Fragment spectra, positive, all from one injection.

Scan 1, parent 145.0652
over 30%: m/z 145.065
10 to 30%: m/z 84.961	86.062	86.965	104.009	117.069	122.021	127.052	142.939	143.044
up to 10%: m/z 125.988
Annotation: C10H9O+; most likely C10H8O as [M+H]+. No structure assigned. tR 281 s.

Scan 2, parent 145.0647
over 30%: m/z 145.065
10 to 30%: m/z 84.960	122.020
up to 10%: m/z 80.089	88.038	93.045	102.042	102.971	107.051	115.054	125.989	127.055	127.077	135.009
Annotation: C10H9O+; most likely C10H8O as [M+H]+. No structure assigned. tR 263 s.

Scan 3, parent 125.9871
over 30%: m/z 84.960 [CH3Cl2+ (loss of C2H3N)]
10 to 30%: m/z 107.089	111.020	115.967
up to 10%: m/z 111.994
Annotation: Best ion formula, uncertain: C3H6Cl2N+. tR 246 s.

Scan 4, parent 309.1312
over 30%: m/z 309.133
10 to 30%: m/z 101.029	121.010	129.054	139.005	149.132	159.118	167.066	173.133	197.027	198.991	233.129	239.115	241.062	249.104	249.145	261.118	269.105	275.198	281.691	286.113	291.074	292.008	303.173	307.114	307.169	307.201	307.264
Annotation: Small ions: 149.132 C11H17+. Formula: undetermined. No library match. tR 257 s.

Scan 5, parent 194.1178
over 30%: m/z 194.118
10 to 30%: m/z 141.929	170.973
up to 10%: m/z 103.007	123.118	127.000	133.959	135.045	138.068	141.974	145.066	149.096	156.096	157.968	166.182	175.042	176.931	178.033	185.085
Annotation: Best ion formula, uncertain: C11H16NO2+. This scan alone may not settle the call. tR 268 s.

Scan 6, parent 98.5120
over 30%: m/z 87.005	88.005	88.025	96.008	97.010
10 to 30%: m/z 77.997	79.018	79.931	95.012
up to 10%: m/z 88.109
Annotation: Formula: undetermined. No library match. tR 273 s.

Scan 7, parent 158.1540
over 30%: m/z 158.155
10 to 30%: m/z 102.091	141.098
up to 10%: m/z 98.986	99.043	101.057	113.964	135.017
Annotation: Best ion formula, uncertain: C9H20NO+. tR 285 s.

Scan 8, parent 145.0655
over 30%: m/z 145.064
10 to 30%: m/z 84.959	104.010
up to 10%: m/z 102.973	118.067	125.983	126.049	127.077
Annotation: Best ion formula, uncertain: C10H9O+. This scan alone may not settle the call. tR 254 s.

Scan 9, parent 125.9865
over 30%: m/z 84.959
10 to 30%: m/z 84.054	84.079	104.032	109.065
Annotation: Likely inorganic or metal-containing ion. This scan alone may not settle the call. tR 284 s.

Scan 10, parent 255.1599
over 30%: m/z 195.138 [C12H19O2+ (loss of C2H4O2)]	255.159 [C14H23O4+ (precursor)]
10 to 30%: m/z 139.076 [C8H11O2+]	167.141
up to 10%: m/z 81.070	97.102	107.084	135.119	137.099	151.107	151.127	159.113	161.061	177.134	181.083	187.070	191.141	193.161	196.140	210.126	217.047	229.996	233.947	235.096	235.136	237.145	239.150	239.195
Annotation: Best ion formula, uncertain: C14H23O4+. tR 299 s.

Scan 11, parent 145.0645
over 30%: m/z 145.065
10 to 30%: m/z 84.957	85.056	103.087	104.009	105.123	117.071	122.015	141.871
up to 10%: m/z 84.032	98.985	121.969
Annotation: Best ion formula, uncertain: C10H9O+. This scan alone may not settle the call. tR 289 s.

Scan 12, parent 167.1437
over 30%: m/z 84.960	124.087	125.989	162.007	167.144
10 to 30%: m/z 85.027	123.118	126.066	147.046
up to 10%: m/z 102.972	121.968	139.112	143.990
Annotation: Best ion formula, uncertain: C11H19O+. Possibly formed in the source. tR 274 s.

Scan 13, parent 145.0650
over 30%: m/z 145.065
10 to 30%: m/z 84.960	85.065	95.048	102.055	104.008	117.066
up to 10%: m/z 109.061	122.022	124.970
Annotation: Best ion formula, uncertain: C10H9O+. tR 280 s.

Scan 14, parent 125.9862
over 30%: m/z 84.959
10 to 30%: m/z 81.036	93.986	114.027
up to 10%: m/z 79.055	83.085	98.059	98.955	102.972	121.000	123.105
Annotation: Likely inorganic or metal-containing ion. This scan alone may not settle the call. tR 251 s.

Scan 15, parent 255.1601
over 30%: m/z 195.138 [C12H19O2+ (loss of C2H4O2)]	255.159 [C14H23O4+ (precursor)]
10 to 30%: m/z 196.138
up to 10%: m/z 82.942	95.048	109.101 [C8H13+]	123.116 [C9H15+]	125.058	137.095	152.149	153.090	159.119	164.995	167.148	171.079	192.148	193.136	194.158	194.957	195.035	195.100	200.101	207.121	215.065	230.039	233.070	233.109	237.149 [C14H21O3+ (loss of H2O)]
Annotation: The ion is C14H23O4+. This scan alone may not settle the call. tR 300 s.

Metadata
Instrument: maXis 4G
Sample metadata: run type: blank
Data set: Nobel twin study blood plasma
